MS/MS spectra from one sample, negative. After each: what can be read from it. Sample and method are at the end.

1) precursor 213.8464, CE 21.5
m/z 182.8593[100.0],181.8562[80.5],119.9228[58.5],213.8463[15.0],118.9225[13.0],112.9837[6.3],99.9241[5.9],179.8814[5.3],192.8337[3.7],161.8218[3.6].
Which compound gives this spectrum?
Reads as inorganic or metal-containing ion. The spectrum may be mixed. Observed at 1892 s.

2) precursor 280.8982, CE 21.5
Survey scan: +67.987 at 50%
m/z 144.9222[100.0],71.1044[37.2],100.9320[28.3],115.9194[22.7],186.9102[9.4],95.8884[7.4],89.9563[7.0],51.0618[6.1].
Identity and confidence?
Reads as inorganic or metal-containing ion. Observed at 1892 s.

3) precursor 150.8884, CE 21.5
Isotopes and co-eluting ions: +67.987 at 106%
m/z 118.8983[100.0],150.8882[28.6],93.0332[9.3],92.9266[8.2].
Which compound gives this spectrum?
Reads as inorganic or metal-containing ion. Observed at 1892 s.

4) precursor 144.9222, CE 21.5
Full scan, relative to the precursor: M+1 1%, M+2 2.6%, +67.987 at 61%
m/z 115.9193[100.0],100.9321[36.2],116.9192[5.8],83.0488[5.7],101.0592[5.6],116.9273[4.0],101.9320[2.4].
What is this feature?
Reads as inorganic or metal-containing ion. Observed at 1893 s.

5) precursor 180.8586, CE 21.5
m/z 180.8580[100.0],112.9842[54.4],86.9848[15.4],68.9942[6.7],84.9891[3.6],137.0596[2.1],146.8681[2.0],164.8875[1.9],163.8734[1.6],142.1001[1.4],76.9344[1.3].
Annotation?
Reads as inorganic or metal-containing ion. The spectrum may be mixed. Observed at 1893 s.

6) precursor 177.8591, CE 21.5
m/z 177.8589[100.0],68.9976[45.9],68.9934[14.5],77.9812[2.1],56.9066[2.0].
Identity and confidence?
Reads as inorganic or metal-containing ion. This scan alone may not settle the call. Observed at 1893 s.

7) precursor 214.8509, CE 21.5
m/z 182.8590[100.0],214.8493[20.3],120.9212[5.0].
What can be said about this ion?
Reads as inorganic or metal-containing ion. This scan alone may not settle the call. The spectrum may be mixed. Observed at 1894 s.

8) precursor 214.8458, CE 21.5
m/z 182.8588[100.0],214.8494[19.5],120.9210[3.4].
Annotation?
Reads as inorganic or metal-containing ion. This scan alone may not settle the call. The spectrum may be mixed. Observed at 1894 s.

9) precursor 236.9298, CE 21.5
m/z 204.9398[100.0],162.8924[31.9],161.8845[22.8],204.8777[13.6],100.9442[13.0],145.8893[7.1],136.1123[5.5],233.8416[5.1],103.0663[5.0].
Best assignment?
Reads as inorganic or metal-containing ion. Observed at 1895 s.

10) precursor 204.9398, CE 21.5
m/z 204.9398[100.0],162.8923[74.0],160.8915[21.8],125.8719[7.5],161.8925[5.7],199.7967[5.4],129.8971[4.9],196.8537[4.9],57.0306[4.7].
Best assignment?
Reads as inorganic or metal-containing ion. Observed at 1895 s.

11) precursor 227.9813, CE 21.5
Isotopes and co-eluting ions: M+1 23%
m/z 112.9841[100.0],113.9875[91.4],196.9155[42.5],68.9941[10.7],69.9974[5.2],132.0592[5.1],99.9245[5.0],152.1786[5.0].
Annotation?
Reads as inorganic or metal-containing ion. Observed at 1896 s.

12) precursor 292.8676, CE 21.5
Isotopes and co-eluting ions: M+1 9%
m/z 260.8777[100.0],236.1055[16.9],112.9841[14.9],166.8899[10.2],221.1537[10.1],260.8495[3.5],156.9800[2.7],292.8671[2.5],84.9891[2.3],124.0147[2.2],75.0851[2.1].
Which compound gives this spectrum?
Reads as inorganic or metal-containing ion. Observed at 1896 s.

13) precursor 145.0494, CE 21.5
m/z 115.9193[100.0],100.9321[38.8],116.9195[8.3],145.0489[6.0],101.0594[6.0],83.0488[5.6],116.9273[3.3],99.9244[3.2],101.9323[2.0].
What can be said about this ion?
Reads as inorganic or metal-containing ion. The spectrum may be mixed. Observed at 1896 s.

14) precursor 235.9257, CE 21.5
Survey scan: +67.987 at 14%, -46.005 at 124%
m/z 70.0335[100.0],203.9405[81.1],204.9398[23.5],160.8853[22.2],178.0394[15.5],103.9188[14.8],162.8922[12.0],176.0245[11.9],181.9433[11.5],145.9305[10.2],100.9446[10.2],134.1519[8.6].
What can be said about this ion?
Reads as inorganic or metal-containing ion. Observed at 1897 s.

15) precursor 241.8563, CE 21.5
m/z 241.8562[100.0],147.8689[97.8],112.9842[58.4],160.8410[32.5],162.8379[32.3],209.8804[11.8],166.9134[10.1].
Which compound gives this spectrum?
Reads as inorganic or metal-containing ion. This scan alone may not settle the call. Observed at 1897 s.

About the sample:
Species: Solanum lycopersicum
MS platform: Thermo Q Exactive Plus Orbitrap
Preparation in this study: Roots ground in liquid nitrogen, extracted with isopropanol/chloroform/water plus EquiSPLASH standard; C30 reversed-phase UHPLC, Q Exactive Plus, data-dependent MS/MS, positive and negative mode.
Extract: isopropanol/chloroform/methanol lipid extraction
Material: roots
Treatment: control (no waterlogging)
Strain: Moneymaker
Method: C30 reversed phase, negative mode
Data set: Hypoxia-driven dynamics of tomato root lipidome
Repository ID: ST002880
